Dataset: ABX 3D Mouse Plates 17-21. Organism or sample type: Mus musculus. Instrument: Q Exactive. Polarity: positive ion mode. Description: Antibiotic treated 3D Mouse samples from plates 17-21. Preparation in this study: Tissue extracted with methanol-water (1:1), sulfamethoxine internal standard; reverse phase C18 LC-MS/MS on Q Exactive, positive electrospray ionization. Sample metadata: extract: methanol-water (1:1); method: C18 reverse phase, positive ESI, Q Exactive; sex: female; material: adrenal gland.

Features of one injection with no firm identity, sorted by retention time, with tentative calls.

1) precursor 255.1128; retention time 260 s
84.9604 8
198.0808 8
199.1228 10 C13H15N2+ loss of C2O2
212.0940 9 C13H12N2O+•
227.0825 38 C13H11N2O2+ loss of C2H4
227.1184 57 C14H15N2O+ loss of CO
240.0899 34 C14H12N2O2+•
255.1132 100 C15H15N2O2+ precursor
Call: Likely formula C15H14N2O2 ([M+H]+, ion C15H15N2O2+). Estimated probability 0.89.

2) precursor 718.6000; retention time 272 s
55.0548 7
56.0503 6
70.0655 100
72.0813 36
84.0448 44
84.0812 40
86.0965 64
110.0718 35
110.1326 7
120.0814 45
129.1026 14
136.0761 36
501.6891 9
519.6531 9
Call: Fragments with one fitting formula: 136.0761 C8H10NO+, 129.1026 C6H13N2O+, 86.0965 C5H12N+, 84.0812 C5H10N+, 84.0448 C4H6NO+, 72.0813 C4H10N+, 70.0655 C4H8N+.

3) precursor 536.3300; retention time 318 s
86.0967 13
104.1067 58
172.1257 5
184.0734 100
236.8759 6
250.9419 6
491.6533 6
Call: Fragments with one fitting formula: 104.1067 C5H14NO+, 86.0967 C5H12N+.

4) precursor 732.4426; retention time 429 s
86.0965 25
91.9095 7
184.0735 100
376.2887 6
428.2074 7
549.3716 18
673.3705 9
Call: Fragments with one fitting formula: 86.0965 C5H12N+. Tentative formulas, best first: C39H62N3O10+ 0.14.

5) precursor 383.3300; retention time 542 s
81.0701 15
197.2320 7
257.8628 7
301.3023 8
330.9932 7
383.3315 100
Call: Ion formula C27H43O+; adduct and structure open. A better scan would help confirm this.
